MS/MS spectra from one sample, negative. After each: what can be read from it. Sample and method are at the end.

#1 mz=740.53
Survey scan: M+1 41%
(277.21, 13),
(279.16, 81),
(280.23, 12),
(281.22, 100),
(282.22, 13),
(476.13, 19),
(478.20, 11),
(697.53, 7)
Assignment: Best ion formula, uncertain: C41H75NO8P-. The call may need more than this one scan. Eluted at 69.2 min. Energy setting: 35.

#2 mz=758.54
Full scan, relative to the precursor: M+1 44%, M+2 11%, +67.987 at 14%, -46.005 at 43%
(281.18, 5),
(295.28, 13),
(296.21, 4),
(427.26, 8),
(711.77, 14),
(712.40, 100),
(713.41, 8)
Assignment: Best ion formula, uncertain: C41H76NO11-. The call may need more than this one scan. Eluted at 69.2 min. Energy setting: 35.

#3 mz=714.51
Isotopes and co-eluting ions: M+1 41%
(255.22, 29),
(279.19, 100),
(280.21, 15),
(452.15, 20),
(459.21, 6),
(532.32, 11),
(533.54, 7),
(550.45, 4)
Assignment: Best ion formula, uncertain: C39H73NO8P-. The call may need more than this one scan. Confidence 0.52. Eluted at 69.4 min. Energy setting: 35.

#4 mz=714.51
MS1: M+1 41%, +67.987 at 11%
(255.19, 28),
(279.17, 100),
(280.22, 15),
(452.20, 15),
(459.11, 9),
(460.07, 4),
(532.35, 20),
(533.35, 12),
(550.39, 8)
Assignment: Best ion formula, uncertain: C39H73NO8P-. The call may need more than this one scan. Eluted at 69.9 min. Energy setting: 35.

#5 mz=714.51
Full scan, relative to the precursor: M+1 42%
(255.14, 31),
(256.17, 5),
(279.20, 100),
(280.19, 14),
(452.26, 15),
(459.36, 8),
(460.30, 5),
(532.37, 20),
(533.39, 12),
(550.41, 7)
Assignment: Best ion formula, uncertain: C39H73NO8P-. The call may need more than this one scan. Confidence 0.60. Eluted at 70.0 min. Energy setting: 35.

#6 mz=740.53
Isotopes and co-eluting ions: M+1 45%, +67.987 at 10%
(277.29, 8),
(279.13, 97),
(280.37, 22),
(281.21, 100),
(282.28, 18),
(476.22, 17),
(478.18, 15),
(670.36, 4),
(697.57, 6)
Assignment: Best ion formula, uncertain: C41H75NO8P-. The call may need more than this one scan. Confidence 0.66. Eluted at 70.0 min. Energy setting: 35.

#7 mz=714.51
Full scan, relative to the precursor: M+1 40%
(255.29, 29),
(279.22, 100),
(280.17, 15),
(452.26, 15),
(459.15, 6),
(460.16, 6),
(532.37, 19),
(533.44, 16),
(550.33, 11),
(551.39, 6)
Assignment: Best ion formula, uncertain: C39H73NO8P-. The call may need more than this one scan. Confidence 0.62. Eluted at 70.3 min. Energy setting: 35.

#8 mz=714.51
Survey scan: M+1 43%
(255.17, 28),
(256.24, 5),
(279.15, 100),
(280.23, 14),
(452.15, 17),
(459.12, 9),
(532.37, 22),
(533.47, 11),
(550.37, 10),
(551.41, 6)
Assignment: Best ion formula, uncertain: C39H73NO8P-. The call may need more than this one scan. Confidence 0.58. Eluted at 70.4 min. Energy setting: 35.
